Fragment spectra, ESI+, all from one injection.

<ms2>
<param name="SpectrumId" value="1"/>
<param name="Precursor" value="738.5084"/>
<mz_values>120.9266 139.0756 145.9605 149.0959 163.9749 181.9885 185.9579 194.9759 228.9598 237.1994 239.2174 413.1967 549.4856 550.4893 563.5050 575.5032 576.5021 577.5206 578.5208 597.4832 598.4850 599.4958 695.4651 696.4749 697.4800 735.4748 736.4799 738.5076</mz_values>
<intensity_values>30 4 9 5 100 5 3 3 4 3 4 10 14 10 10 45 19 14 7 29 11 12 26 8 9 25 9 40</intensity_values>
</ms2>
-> A weak lead: PE 36:5, C41H72NO8P, [M+H]+. RT 360 s.
Annotated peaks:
149.0959: C10H13O+
163.9749: C3H3NO5P+
549.4856: C35H65O4+
563.5050: C36H67O4+
575.5032: C37H67O4+
576.5021: C36H66NO4+
577.5206: C37H69O4+
695.4651: C39H68O8P+ loss of C2H5N
697.4800: C39H70O8P+ loss of C2H3N
738.5076: precursor

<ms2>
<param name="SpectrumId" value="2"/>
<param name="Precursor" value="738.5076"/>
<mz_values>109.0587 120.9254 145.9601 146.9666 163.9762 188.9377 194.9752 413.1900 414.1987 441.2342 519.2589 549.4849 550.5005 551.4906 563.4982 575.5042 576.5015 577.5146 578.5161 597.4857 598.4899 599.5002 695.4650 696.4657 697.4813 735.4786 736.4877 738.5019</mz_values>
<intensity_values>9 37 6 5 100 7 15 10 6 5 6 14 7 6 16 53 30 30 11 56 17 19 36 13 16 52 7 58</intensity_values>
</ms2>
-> Best ion formula, uncertain: C41H73NO8P+. RT 362 s.

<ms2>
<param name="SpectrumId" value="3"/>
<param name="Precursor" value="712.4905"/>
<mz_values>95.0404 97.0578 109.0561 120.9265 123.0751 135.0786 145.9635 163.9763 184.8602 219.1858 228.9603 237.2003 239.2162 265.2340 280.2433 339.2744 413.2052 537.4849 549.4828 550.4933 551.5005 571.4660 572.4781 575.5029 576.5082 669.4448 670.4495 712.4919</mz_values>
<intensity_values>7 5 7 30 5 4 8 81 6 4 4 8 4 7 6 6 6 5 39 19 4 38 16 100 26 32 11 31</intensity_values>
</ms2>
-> A weak lead: PE 32:1, C37H72NO8P, [M+Na]+. RT 362 s.
Annotated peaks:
135.0786: C7H12NaO+
145.9635: C3HNO4P+
413.2052: C19H35NaO6P+
571.4660: C35H64NaO4+
575.5029: C35H68NaO4+
669.4448: C35H67NaO8P+ loss of C2H5N
712.4919: precursor

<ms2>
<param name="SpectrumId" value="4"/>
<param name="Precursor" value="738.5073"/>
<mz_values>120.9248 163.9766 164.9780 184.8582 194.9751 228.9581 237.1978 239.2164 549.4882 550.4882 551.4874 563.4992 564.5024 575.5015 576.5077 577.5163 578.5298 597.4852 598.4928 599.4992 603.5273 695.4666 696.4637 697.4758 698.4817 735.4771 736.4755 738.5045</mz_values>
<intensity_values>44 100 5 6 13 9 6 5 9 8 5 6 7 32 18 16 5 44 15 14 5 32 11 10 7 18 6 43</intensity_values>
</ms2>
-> Best ion formula, uncertain: C41H73NO8P+. RT 364 s.

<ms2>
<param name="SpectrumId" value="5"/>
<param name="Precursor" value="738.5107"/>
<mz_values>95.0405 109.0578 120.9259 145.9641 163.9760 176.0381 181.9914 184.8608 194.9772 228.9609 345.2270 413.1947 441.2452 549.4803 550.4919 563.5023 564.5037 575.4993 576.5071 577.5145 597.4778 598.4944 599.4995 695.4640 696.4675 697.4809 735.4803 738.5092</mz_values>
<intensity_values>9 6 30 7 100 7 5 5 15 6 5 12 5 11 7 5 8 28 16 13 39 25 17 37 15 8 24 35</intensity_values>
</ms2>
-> Best ion formula, uncertain: C41H73NO8P+. RT 366 s.
Annotated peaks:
145.9641: C3HNO4P+
563.5023: C36H67O4+
598.4944: C35H69NO4P+
695.4640: C39H68O8P+ loss of C2H5N
697.4809: C39H70O8P+ loss of C2H3N
738.5092: precursor

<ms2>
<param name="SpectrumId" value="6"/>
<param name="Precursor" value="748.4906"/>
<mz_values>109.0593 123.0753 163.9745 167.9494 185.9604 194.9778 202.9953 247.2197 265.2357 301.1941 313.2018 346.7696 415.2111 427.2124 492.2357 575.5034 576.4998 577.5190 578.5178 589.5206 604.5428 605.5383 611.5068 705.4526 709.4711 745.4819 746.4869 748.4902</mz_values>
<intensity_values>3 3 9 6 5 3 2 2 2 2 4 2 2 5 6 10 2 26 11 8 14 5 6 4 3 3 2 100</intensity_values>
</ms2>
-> Best ion formula, uncertain: C40H72NNaO8P+. RT 366 s.
Annotated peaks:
163.9745: C3H3NO5P+
313.2018: C17H29O5+
705.4526: C38H67NaO8P+ loss of C2H5N

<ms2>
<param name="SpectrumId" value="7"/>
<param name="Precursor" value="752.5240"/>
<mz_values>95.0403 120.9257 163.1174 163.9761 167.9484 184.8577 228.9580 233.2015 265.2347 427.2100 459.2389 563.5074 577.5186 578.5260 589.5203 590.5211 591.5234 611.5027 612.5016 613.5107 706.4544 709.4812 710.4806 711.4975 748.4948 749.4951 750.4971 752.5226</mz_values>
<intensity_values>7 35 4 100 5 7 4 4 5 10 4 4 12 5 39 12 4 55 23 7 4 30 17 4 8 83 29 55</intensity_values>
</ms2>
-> Best ion formula, uncertain: C40H76NNaO8P+. RT 384 s.

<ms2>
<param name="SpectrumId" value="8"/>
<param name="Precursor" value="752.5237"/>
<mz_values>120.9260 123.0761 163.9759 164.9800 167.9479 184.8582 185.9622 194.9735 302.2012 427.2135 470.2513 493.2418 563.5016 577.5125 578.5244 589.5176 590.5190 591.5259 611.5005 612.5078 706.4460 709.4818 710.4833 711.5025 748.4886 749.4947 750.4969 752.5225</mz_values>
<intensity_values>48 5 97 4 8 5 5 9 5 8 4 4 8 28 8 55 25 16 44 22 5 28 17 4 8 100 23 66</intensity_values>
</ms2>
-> Best ion formula, uncertain: C40H76NNaO8P+. RT 386 s.

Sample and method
Organism: Pseudomonas fluorescens
Mass spectrometer: impact HD
Preparation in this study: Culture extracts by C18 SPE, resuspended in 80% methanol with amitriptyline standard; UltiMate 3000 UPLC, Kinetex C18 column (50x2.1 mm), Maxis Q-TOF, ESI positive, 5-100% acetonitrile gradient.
Run details: medium: DSMZ medium 830; strain: DSM 106121; extract: water; setting: growth temperature 28 C
Data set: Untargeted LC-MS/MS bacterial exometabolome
